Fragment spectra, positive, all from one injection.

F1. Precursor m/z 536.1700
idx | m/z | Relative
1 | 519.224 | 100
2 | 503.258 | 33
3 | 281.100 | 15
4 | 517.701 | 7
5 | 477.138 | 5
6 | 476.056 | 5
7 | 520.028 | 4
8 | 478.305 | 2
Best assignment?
Likely siloxane background ion. This scan alone may not settle the call. (p = 0.93). RT = 87.1 min

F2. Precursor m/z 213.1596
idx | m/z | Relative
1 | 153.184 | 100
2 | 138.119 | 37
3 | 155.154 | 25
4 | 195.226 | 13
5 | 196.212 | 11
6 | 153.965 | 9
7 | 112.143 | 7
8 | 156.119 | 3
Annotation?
Ion formula C11H21N2O2+; adduct and structure open. This scan alone may not settle the call. Much of the strong signal is not assigned to this ion. RT = 87.0 min

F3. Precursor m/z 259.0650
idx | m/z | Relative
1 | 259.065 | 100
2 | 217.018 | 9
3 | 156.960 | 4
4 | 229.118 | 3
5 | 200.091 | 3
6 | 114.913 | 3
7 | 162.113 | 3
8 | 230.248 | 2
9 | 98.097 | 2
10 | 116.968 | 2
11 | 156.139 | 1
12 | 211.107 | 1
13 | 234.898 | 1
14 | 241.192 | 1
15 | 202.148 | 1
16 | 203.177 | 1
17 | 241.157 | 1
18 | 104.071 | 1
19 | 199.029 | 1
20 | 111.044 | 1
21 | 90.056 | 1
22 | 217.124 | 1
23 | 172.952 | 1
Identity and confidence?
Neutral losses: C3H6 to 217.018. No confident formula. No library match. RT = 87.0 min

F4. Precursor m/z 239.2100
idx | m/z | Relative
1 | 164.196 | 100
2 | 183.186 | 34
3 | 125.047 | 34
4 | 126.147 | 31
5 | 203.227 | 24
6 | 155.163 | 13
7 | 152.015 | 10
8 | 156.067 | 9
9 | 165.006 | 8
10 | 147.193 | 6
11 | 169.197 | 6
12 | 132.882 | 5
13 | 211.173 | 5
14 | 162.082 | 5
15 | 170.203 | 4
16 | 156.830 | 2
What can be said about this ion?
Ion formula C14H27N2O+; adduct and structure open. This scan alone may not settle the call. Much of the strong signal is not assigned to this ion. RT = 86.9 min

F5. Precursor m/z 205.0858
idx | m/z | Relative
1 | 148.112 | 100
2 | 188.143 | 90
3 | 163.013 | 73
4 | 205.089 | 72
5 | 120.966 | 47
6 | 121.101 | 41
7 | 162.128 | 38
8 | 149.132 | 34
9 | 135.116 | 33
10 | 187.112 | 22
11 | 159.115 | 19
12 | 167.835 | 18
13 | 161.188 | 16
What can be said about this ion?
No confident formula. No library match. RT = 86.9 min

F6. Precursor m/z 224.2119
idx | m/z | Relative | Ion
1 | 164.143 | 100 | C11H18N+ loss of C2H8N2
2 | 167.154 | 44 | C10H19N2+ loss of C3H7N
3 | 182.154 | 35 | 
4 | 125.107 | 19 | C7H13N2+ loss of C6H13N
5 | 98.097 | 12 | C6H12N+
6 | 164.107 | 11 | 
7 | 207.185 | 10 | C13H23N2+ loss of NH3
8 | 181.170 | 10 | C11H21N2+ loss of C2H5N
9 | 152.143 | 10 | C10H18N+ loss of C3H8N2
10 | 138.128 | 9 | C9H16N+ loss of C4H10N2
11 | 153.139 | 9 | C9H17N2+ loss of C4H9N
12 | 124.112 | 9 | C8H14N+
13 | 110.096 | 7 | C7H12N+
14 | 112.112 | 6 | C7H14N+
15 | 100.112 | 6 | C6H14N+
16 | 127.123 | 5 | C7H15N2+ loss of C6H11N
17 | 165.138 | 5 | C10H17N2+ loss of C3H9N
18 | 125.096 | 4 | 
19 | 141.139 | 4 | C8H17N2+ loss of C5H9N
20 | 182.117 | 4 | 
21 | 155.154 | 4 | 
22 | 167.118 | 3 | 
23 | 122.097 | 3 | 
24 | 126.128 | 3 | 
25 | 206.164 | 2 | 
26 | 182.081 | 2 | 
27 | 139.124 | 2 | 
28 | 113.108 | 2 | 
Identity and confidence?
C13H26N3+; most likely C13H25N3 as [M+H]+. No structure assigned. (p = 0.87). RT = 86.9 min.
Candidates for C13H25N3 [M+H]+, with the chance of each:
- 0.11 CC(C)C1N2CC3(C)CN1CC(C)(C2)C3N
- 0.89 none of these

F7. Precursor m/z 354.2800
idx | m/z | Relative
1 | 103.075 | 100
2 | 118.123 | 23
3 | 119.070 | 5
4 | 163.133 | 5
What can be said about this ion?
Low-mass fragments fit 163.133 C8H19O3+, 119.070 C5H11O3+, 118.123 C6H16NO+. No confident formula. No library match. RT = 86.7 min

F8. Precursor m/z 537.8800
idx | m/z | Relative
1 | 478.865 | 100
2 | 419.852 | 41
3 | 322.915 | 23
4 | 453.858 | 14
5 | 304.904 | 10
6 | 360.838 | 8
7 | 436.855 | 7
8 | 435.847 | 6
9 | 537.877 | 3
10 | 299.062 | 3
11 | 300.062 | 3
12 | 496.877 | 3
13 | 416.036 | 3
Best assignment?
Likely inorganic or metal-containing ion. (p = 0.80). RT = 86.7 min

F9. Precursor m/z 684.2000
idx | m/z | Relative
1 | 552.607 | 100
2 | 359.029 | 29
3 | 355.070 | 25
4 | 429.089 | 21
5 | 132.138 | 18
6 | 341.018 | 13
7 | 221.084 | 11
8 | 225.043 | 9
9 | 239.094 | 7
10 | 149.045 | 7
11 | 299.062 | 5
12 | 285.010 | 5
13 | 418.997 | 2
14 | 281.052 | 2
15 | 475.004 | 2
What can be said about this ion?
Likely siloxane background ion. (p = 0.95). RT = 87.0 min

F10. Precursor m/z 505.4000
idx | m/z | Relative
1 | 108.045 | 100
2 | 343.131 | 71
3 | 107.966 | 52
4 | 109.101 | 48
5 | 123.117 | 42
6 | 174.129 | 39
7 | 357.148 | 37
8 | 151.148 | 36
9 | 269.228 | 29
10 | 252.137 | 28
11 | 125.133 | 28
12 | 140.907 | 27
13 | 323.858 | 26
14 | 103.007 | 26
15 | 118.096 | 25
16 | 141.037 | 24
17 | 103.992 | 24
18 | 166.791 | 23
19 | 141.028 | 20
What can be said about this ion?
Low-mass fragments fit 174.129 C12H16N+, 151.148 C11H19+, 125.133 C9H17+, 123.117 C9H15+, 109.101 C8H13+. No confident formula. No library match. RT = 86.6 min

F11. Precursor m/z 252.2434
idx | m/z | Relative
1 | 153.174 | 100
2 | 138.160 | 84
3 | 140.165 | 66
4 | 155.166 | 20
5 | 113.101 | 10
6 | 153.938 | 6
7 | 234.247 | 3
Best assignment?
Ion formula C15H30N3+; adduct and structure open. This scan alone may not settle the call. Much of the strong signal is not assigned to this ion. RT = 87.3 min

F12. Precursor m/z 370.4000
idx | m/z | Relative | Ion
1 | 370.404 | 100 | C24H52NO+ (precursor)
2 | 352.394 | 2 | C24H50N+ loss of H2O
3 | 227.042 | 1 | 
4 | 328.082 | 1 | 
Best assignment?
Ion formula probably C24H52NO+. (p = 0.78). RT = 86.8 min

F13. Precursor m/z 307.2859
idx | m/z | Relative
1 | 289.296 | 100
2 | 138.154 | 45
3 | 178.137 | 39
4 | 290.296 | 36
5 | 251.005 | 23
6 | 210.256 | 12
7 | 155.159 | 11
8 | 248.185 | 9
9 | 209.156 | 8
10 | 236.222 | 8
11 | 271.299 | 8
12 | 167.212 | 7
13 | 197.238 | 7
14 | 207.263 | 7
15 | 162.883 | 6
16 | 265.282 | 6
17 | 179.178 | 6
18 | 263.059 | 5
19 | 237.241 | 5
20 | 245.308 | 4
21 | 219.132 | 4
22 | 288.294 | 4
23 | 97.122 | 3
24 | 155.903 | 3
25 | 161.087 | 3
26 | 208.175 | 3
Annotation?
Ion formula C18H35N4+; adduct and structure open. This scan alone may not settle the call. Much of the strong signal is not assigned to this ion. RT = 87.4 min

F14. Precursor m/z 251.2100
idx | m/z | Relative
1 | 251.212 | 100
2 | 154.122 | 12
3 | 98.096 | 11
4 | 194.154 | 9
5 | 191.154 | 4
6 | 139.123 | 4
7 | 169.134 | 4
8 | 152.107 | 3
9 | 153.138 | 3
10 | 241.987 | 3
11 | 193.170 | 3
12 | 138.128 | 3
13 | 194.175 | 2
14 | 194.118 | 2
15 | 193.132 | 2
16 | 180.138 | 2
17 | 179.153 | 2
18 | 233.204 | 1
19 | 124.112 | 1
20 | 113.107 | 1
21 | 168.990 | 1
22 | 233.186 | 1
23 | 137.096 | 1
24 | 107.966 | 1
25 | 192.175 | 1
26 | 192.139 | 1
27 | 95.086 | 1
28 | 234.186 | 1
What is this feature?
Tentative formulas, best first: C15H27N2O+ (80% of fragment height). The first would be C15H26N2O as [M+H]+. Assuming C15H27N2O+: fragment formulas: 234.186 C15H24NO+, 194.154 C12H20NO+, 193.170 C12H21N2+, 193.132 C11H17N2O+, 192.175 C13H22N+, 192.139 C12H18NO+, 191.154 C12H19N2+, 180.138 C11H18NO+, 179.153 C11H19N2+, 169.134 C9H17N2O+, 154.122 C9H16NO+, 153.138 C9H17N2+, 152.107 C9H14NO+, 139.123 C8H15N2+, 138.128 C9H16N+, 137.096 C9H13O+, 124.112 C8H14N+, 113.107 C6H13N2+, 98.096 C6H12N+, 95.086 C7H11+. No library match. RT = 87.3 min

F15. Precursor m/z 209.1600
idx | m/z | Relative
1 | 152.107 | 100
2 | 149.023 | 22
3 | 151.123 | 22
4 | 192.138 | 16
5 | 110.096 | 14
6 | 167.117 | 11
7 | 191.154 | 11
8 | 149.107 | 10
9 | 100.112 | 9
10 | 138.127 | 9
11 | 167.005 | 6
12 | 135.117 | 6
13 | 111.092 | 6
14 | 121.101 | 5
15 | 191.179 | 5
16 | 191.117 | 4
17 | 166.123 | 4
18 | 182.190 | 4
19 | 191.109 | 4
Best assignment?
No confident formula. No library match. RT = 86.8 min

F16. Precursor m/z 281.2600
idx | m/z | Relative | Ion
1 | 281.259 | 100 | C17H33N2O+ (precursor)
2 | 224.201 | 13 | C14H26NO+ loss of C3H7N
3 | 182.154 | 9 | C11H20NO+ loss of C6H13N
4 | 140.143 | 5 | C9H18N+
5 | 264.232 | 5 | C17H30NO+ loss of NH3
6 | 238.217 | 5 | C15H28NO+ loss of C2H5N
7 | 126.128 | 4 | C8H16N+
8 | 141.147 | 3 | 
9 | 100.112 | 3 | C6H14N+
10 | 182.173 | 2 | 
11 | 181.169 | 2 | C11H21N2+
12 | 164.144 | 2 | C11H18N+
13 | 263.252 | 2 | 
14 | 125.096 | 1 | C8H13O+
15 | 109.101 | 1 | C8H13+
16 | 139.112 | 1 | C9H15O+
17 | 124.112 | 1 | C8H14N+
18 | 95.085 | 1 | C7H11+
19 | 206.191 | 1 | C14H24N+ loss of C3H9NO
20 | 127.131 | 1 | 
21 | 264.268 | 1 | 
22 | 168.174 | 1 | C11H22N+
23 | 180.176 | 1 | C12H22N+
24 | 98.097 | 1 | C6H12N+
25 | 166.159 | 1 | C11H20N+
26 | 149.133 | 1 | C11H17+
27 | 138.128 | 1 | C9H16N+
28 | 196.169 | 1 | C12H22NO+ loss of C5H11N
Annotation?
C17H33N2O+; most likely C17H32N2O as [M+H]+. No structure assigned. (p = 0.73). RT = 87.4 min

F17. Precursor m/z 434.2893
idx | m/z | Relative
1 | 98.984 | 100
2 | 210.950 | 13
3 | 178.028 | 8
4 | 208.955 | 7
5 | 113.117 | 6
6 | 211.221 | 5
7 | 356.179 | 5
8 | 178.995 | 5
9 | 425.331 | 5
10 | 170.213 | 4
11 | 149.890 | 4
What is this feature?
Ion formula probably C25H40NO5+. This scan alone may not settle the call. Much of the strong signal is not assigned to this ion. RT = 87.4 min

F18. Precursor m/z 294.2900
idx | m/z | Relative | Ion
1 | 140.143 | 100 | C9H18N+
2 | 195.185 | 65 | C12H23N2+ loss of C6H13N
3 | 294.292 | 48 | C18H36N3+ (precursor)
4 | 182.190 | 39 | C12H24N+
5 | 237.232 | 29 | C15H29N2+ loss of C3H7N
6 | 180.175 | 17 | C12H22N+
7 | 100.112 | 5 | C6H14N+
8 | 138.128 | 4 | C9H16N+
9 | 197.201 | 4 | 
10 | 98.097 | 4 | 
11 | 124.112 | 3 | 
12 | 277.264 | 3 | 
13 | 153.138 | 3 | 
14 | 165.147 | 3 | 
15 | 164.144 | 2 | 
Which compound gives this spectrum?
C18H36N3+; most likely C18H35N3 as [M+H]+. No structure assigned. (p = 0.87). RT = 86.7 min

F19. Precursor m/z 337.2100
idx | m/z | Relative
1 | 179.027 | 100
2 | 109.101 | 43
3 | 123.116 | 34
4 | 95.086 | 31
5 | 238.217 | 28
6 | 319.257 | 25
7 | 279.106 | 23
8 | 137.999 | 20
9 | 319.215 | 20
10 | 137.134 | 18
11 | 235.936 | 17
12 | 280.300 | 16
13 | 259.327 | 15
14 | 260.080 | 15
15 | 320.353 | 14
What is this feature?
Low-mass fragments fit 123.116 C9H15+, 109.101 C8H13+, 95.086 C7H11+. No confident formula. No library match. RT = 86.7 min

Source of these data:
Sample origin: Homo sapiens
Instrument: LTQ Orbitrap Velos
This injection: material: primary human airway epithelial cells; treatment: mock infection; method: lipidomics LC-MS/MS positive mode, HSS T3 column, LTQ Orbitrap Velos; time: 12 h
Dataset: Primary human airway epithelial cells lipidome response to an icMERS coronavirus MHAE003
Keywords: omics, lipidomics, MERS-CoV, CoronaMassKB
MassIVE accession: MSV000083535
